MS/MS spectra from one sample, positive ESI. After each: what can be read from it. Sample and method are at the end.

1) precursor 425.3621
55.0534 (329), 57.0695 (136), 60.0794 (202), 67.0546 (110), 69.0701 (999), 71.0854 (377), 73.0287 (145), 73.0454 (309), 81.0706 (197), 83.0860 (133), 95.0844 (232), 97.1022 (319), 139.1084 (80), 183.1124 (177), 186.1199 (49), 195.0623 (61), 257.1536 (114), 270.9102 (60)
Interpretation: Ion formula probably C26H49O4+. Estimated probability 0.90. RT = 499 s.
Peak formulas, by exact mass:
55.0534 C4H7+
57.0695 C4H9+
67.0546 C5H7+
69.0701 C5H9+
71.0854 C5H11+
73.0287 C3H5O2+
81.0706 C6H9+
83.0860 C6H11+

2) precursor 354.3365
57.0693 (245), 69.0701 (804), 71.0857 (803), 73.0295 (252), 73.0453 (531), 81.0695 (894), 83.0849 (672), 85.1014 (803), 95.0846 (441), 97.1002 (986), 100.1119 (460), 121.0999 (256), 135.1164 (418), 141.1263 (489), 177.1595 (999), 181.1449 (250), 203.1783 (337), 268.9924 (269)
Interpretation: Ion formula probably C22H44NO2+. Estimated probability 0.81. RT = 394 s.
Peak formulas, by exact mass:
57.0693 C4H9+
69.0701 C5H9+
71.0857 C5H11+
81.0695 C6H9+
83.0849 C6H11+
85.1014 C6H13+
95.0846 C7H11+
97.1002 C7H13+
135.1164 C10H15+

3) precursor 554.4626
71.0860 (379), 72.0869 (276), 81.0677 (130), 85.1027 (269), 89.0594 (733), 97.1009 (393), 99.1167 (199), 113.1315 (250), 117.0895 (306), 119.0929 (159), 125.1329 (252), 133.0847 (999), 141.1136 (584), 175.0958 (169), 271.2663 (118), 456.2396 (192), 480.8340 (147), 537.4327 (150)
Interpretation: C29H64NO8+; most likely C29H60O8 as [M+NH4]+. No structure assigned. RT = 403 s

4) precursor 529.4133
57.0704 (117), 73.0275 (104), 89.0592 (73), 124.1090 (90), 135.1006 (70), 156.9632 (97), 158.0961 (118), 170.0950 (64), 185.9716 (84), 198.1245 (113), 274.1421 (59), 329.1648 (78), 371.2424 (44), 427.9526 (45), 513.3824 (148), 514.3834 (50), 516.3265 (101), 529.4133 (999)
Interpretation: Low-mass fragments fit 158.0961 C11H12N+, 89.0592 C4H9O2+, 73.0275 C3H5O2+, 57.0704 C4H9+. RT = 342 s

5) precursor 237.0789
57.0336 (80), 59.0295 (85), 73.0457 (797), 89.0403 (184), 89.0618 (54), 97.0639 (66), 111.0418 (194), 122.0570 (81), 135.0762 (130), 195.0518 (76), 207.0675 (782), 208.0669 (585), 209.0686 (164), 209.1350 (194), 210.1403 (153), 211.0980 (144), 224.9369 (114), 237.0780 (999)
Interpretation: Probably not a sample metabolite as such: magnesium adduct ion, MgC9H15N3OS+. Estimated probability 0.54. RT = 498 s

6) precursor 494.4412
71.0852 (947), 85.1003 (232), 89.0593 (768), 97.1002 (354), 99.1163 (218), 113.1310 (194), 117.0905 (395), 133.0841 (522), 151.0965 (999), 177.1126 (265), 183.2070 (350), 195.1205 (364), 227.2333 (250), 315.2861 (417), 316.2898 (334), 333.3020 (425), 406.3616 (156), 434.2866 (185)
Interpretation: C27H60NO6+; most likely C27H56O6 as [M+NH4]+. No structure assigned. Estimated probability 0.74. RT = 501 s.
Peak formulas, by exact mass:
71.0852 C5H11+
85.1003 C6H13+
97.1002 C7H13+
99.1163 C7H15+
117.0905 C6H13O2+
151.0965 C6H15O4+
Ranked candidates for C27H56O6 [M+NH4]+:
CCCCCCCCCCCCCCCCCOCCOCCOCCOCCOCCO 0.27
CCCCCCCCCCCCCCCCCCOCC(O)COCCOCCOCCO 0.11
CCCCCCCCCCOCCOCCOCCOCCOCCOCCCCCCC 0.04
other 0.58

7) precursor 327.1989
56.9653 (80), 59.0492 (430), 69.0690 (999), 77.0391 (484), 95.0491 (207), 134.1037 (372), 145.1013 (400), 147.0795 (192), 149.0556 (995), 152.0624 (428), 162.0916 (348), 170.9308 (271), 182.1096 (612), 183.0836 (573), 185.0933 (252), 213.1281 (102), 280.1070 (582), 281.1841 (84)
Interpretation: Low-mass fragments fit 95.0491 C6H7O+, 77.0391 C6H5+, 69.0690 C5H9+, 59.0492 C3H7O+. RT = 163 s

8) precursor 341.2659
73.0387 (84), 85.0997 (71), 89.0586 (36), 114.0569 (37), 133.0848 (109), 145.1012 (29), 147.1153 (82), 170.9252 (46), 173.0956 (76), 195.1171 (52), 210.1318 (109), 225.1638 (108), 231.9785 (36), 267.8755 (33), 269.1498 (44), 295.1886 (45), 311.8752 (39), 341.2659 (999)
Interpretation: Composition C18H38NaO4+; not identified further. Another ion of the same compound would help confirm this. RT = 292 s

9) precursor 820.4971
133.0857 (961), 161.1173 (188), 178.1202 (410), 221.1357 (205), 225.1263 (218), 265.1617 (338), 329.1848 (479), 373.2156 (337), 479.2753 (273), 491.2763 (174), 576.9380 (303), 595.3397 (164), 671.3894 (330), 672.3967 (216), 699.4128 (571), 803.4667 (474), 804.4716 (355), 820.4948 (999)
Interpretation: Neutral losses: NH3 to 803.4667. Low-mass fragments fit 161.1173 C8H17O3+. RT = 329 s

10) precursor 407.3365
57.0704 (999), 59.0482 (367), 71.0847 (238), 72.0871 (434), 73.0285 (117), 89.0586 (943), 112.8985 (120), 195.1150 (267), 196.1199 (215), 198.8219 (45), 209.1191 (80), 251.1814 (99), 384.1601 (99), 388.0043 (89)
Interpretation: Tentatively Laureth-5, CCCCCCCCCCCCOCCOCCOCCOCCOCCO or a related isomer (C22H46O6, [M+H]+). RT = 286 s

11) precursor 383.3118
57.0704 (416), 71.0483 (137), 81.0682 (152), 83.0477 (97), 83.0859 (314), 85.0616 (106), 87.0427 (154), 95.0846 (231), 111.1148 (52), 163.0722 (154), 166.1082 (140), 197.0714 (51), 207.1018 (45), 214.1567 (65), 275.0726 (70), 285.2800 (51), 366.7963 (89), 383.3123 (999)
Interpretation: Tentatively 2-[2-(2-pentadecoxyethoxy)ethoxy]ethanol, CCCCCCCCCCCCCCCOCCOCCOCCO or a related isomer (C21H44O4, [M+Na]+). Another ion of the same compound would help confirm this. Estimated probability 0.60. RT = 430 s.
Peak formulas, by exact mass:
57.0704 C4H9+
71.0483 C4H7O+
83.0859 C6H11+
95.0846 C7H11+
285.2800 C18H37O2+ loss of C3H7NaO2
383.3123 C21H44NaO4+ (precursor)

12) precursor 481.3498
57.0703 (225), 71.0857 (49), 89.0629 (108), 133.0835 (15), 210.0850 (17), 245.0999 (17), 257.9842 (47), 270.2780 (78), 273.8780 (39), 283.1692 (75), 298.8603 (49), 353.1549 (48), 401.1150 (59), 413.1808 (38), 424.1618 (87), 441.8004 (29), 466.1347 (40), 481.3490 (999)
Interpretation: Low-mass fragments fit 71.0857 C5H11+, 57.0703 C4H9+. RT = 348 s

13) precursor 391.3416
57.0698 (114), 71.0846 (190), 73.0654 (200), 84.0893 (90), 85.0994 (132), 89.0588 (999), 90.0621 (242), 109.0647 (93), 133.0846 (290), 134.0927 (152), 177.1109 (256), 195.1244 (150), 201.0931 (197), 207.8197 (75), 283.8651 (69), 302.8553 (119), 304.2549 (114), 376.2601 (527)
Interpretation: Tentatively 2-[2-[2-(2-tetradecoxyethoxy)ethoxy]ethoxy]ethanol, CCCCCCCCCCCCCCOCCOCCOCCOCCO or a related isomer (C22H46O5, [M+H]+). RT = 392 s

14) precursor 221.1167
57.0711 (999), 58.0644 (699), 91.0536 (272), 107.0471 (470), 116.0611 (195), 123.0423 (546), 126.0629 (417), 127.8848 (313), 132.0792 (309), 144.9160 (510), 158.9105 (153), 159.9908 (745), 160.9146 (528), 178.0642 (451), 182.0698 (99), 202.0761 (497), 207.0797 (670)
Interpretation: Ion formula probably C13H17O3+. A better scan would help confirm this. Much of the strong signal is not assigned to this ion. RT = 152 s

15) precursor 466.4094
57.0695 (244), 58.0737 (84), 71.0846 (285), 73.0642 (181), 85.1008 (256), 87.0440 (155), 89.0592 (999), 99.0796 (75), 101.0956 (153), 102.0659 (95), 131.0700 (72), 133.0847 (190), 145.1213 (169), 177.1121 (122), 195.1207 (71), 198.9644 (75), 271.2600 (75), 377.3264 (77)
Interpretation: C25H56NO6+; most likely C25H52O6 as [M+NH4]+. No structure assigned. Estimated probability 0.71. RT = 417 s.
Peak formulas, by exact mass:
57.0695 C4H9+
71.0846 C5H11+
73.0642 C4H9O+
85.1008 C6H13+
87.0440 C4H7O2+
99.0796 C6H11O+
101.0956 C6H13O+
131.0700 C6H11O3+
145.1213 C8H17O2+
377.3264 C21H45O5+ loss of C4H11NO
Ranked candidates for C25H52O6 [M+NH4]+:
CCCCCCCCCCCCCCCOCCOCCOCCOCCOCCO 0.38
CCCCCCCCOCCOCCOCCOCCOCCOCCCCCCC 0.04
CCCCCCCCCCOCCOCCOCCOCCOCCOCCCCC 0.03
other 0.55

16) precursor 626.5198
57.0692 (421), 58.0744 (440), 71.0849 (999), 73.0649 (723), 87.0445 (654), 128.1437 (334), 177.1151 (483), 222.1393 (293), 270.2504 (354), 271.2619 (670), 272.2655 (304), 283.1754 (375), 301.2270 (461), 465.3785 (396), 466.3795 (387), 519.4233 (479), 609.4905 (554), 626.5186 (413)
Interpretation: Ion formula probably C33H72NO9+. Estimated probability 0.57. RT = 473 s.
Peak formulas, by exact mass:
57.0692 C4H9+
71.0849 C5H11+
73.0649 C4H9O+
87.0445 C4H7O2+
222.1393 C17H18+•
271.2619 C17H35O2+
283.1754 C12H27O7+
465.3785 C25H53O7+
609.4905 C33H69O9+ loss of NH3
626.5186 C33H72NO9+ (precursor)

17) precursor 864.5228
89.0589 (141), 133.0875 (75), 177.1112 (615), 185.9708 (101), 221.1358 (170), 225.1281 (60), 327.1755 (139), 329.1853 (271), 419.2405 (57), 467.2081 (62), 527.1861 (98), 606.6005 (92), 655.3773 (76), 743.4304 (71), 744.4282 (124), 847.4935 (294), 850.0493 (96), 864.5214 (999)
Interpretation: Neutral losses: NH3 to 847.4935. Low-mass fragments fit 89.0589 C4H9O2+. RT = 321 s

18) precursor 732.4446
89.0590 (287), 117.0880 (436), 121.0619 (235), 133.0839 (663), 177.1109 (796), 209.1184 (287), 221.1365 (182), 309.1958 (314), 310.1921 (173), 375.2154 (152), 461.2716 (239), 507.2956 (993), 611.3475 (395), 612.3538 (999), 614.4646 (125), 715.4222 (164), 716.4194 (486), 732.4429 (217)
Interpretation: Low-mass fragments fit 89.0590 C4H9O2+. RT = 336 s

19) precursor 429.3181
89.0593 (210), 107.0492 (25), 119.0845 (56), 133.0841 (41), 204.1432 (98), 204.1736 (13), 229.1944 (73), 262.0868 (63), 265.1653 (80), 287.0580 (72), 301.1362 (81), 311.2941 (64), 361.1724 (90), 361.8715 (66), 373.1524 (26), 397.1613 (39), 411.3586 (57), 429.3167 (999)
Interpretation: Composition C22H46NaO6+; not identified further. Another ion of the same compound would help confirm this. RT = 287 s

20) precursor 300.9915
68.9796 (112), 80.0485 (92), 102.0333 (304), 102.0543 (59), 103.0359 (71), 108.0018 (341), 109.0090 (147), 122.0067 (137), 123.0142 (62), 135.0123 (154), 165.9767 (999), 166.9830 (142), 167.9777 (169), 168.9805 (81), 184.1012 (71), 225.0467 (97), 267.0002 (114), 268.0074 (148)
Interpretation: Composition C14H9N2S3+; not identified further. A better scan would help confirm this. RT = 230 s

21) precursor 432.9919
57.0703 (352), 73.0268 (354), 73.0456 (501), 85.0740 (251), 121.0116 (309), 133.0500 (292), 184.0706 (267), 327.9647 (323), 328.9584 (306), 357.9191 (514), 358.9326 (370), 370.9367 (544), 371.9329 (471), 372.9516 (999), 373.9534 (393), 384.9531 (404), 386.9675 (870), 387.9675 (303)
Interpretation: Likely inorganic or metal-containing ion. A better scan would help confirm this. Estimated probability 0.78. RT = 366 s

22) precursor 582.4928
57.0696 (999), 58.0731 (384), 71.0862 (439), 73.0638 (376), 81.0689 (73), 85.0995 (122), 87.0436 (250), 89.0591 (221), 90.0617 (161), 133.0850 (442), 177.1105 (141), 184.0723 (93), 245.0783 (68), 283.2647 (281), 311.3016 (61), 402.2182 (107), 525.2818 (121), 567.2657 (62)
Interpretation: C31H68NO8+; most likely C31H64O8 as [M+NH4]+. No structure assigned. Estimated probability 0.74. RT = 479 s.
Peak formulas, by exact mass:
57.0696 C4H9+
71.0862 C5H11+
73.0638 C4H9O+
81.0689 C6H9+
87.0436 C4H7O2+
Ranked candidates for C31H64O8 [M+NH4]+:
CCCCCCCCCCCCCCCCCOCCOCCOCCOCCOCCOCCOCCO 0.38
CCCCCCCCCCCCCOCCOCCOCCOCCOCCOCCOCCOCCCC 0.12
CCCCCCCCCCOCCOCCOCCOCCOCCOCCOCCOCCCCCCC 0.04
other 0.46

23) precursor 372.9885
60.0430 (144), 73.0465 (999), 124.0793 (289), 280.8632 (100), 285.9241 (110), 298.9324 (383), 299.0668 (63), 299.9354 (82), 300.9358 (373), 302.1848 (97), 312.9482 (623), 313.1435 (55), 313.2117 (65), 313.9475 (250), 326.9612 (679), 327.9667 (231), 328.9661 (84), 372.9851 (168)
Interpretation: Likely inorganic or metal-containing ion. Estimated probability 0.80. RT = 333 s

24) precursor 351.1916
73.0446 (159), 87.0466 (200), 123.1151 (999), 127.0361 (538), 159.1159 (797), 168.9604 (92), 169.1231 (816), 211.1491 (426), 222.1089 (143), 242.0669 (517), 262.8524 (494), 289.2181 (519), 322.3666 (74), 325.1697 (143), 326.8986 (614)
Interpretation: Low-mass fragments fit 169.1231 C10H17O2+, 159.1159 C12H15+. RT = 281 s

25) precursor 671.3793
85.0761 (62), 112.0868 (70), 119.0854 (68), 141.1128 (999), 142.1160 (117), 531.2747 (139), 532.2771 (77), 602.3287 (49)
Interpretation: Low-mass fragments fit 141.1128 C6H13N4+, 119.0854 C9H11+, 112.0868 C5H10N3+, 85.0761 C4H9N2+. RT = 412 s

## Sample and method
MS platform: 6545 Q-TOF LC/MS
Method: Agilent 6545 Q-TOF LC/MS
Run type: blank
Dataset: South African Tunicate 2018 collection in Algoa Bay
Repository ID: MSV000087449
